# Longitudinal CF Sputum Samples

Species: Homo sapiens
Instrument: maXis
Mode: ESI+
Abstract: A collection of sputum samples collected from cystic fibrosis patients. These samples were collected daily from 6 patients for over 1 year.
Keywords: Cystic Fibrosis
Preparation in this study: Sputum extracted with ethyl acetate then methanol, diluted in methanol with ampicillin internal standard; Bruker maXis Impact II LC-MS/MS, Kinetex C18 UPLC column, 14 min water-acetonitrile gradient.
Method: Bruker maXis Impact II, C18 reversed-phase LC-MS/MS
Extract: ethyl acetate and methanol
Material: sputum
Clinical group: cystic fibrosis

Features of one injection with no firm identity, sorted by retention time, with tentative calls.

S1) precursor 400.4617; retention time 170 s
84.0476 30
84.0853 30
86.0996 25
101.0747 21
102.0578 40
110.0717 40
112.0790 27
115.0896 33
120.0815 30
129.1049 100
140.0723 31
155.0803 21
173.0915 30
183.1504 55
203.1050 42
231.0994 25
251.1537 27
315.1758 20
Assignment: Fragments with one fitting formula: 140.0723 C7H10NO2+, 120.0815 C8H10N+. Often a marker: 120.0815 (phenylalanine immonium); isomers are possible.

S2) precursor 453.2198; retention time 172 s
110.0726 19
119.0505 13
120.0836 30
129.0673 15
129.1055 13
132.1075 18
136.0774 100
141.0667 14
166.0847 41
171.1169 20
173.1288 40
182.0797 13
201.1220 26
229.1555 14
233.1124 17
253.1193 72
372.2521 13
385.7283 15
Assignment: Fragments with one fitting formula: 141.0667 C6H9N2O2+, 136.0774 C8H10NO+. Often a marker: 136.0774 (tyrosine immonium); isomers are possible.

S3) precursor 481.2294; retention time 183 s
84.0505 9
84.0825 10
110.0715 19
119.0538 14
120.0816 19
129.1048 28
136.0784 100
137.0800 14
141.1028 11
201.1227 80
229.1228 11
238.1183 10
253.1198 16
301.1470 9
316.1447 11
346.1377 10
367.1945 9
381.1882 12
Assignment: Fragments with one fitting formula: 120.0816 C8H10N+, 110.0715 C5H8N3+. Often a marker: 120.0816 (phenylalanine immonium), 110.0715 (histidine immonium); isomers are possible.

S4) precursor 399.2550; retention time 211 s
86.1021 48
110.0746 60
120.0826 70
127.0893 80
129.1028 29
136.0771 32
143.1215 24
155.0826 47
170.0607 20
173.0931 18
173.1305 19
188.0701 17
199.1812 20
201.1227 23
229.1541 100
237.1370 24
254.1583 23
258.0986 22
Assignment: Fragments with one fitting formula: 136.0771 C8H10NO+, 120.0826 C8H10N+. Often a marker: 136.0771 (tyrosine immonium), 120.0826 (phenylalanine immonium); isomers are possible.

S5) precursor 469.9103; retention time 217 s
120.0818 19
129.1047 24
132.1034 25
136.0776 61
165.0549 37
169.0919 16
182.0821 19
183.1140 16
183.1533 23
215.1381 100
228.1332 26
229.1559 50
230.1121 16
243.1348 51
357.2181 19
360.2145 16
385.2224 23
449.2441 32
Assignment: Fragments with one fitting formula: 136.0776 C8H10NO+, 132.1034 C6H14NO2+, 120.0818 C8H10N+. Often a marker: 136.0776 (tyrosine immonium), 120.0818 (phenylalanine immonium); isomers are possible.

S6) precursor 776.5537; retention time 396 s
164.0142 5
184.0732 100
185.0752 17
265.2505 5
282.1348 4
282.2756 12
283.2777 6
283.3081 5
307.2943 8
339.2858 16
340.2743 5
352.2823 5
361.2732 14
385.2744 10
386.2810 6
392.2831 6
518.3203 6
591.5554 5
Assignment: Ion formula probably C45H79NO7P+. This scan alone may not settle the call. Confidence 0.69.
Assigned peaks: 392.2831 = C23H38NO4+ | 184.0732 = C9H12O4+•

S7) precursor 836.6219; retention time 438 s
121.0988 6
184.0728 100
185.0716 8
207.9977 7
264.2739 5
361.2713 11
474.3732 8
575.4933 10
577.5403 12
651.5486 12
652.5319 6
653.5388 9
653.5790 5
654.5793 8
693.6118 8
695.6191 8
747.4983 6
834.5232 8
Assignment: Ion formula probably C47H92KNO6P+. This ion alone may not settle the call.

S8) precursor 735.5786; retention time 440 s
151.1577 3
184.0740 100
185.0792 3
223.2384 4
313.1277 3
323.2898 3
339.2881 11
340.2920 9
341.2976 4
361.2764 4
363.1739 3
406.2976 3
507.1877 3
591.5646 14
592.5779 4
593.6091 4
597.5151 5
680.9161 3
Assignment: Tentatively the lipid SM 38:4;O2 (C43H81N2O6P, [M+H-H2O]+). Confidence 0.58.
Assigned peaks: 184.0740 = C5H15NO4P+

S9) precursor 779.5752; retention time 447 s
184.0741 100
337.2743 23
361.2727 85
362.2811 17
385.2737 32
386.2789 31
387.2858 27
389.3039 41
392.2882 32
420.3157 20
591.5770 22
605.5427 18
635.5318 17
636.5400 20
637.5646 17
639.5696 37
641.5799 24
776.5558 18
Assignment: Ion formula probably C45H81NO7P+. What was isolated is the M+1 isotope of that ion. Confidence 0.73.

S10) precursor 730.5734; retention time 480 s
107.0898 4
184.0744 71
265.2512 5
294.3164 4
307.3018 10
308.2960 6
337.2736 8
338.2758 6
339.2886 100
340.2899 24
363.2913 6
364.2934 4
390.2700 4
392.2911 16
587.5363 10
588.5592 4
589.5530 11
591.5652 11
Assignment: Ion formula C41H81NO7P+; adduct and structure open.

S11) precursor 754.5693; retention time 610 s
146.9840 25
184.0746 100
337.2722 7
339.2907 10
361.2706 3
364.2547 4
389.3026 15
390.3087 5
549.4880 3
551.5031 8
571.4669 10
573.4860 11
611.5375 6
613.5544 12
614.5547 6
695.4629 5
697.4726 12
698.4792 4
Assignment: Ion formula probably C43H81NO7P+. This scan alone may not settle the call. Confidence 0.61.
Assigned peaks: 614.5547 = C40H72NO3+ | 571.4669 = C36H61NO4+• | 339.2907 = C21H39O3+ | 184.0746 = C5H15NO4P+

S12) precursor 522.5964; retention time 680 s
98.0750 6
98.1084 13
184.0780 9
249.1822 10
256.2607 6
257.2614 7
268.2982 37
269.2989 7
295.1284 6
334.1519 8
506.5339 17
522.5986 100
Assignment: Ion formula probably C36H76N+.

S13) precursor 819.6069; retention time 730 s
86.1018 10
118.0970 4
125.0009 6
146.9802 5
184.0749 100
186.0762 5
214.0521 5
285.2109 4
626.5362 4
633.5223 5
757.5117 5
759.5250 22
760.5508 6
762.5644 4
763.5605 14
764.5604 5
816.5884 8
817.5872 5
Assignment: Likely the lipid PC O-40:7 (C48H84NO7P, [M+H]+). What was isolated is the M+1 isotope of that ion. Confidence 0.71.

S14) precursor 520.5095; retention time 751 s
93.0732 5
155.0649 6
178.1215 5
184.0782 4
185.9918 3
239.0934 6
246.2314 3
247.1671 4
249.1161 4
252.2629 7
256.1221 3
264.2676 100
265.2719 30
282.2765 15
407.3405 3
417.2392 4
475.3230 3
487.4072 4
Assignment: Ion formula C34H66NO2+; adduct and structure open. This scan alone may not settle the call.

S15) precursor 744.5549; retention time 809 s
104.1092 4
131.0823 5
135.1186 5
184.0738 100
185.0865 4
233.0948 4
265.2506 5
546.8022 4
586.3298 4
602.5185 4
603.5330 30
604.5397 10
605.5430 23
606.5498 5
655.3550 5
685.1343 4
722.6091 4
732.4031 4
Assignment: Ion formula probably C41H79NO8P+. Class: Glycerophospholipids. Confidence 0.75.
Assigned peaks: 606.5498 = C38H72NO4+ | 602.5185 = C38H68NO4+ | 233.0948 = C10H18O4P+ | 184.0738 = C5H15NO4P+ | 135.1186 = C10H15+

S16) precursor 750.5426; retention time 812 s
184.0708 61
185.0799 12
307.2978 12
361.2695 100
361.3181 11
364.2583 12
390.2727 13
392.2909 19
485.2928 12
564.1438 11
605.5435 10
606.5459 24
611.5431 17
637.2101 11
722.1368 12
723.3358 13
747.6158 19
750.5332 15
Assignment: Likely the lipid PE O-38:6 (C43H76NO7P, [M+H]+).
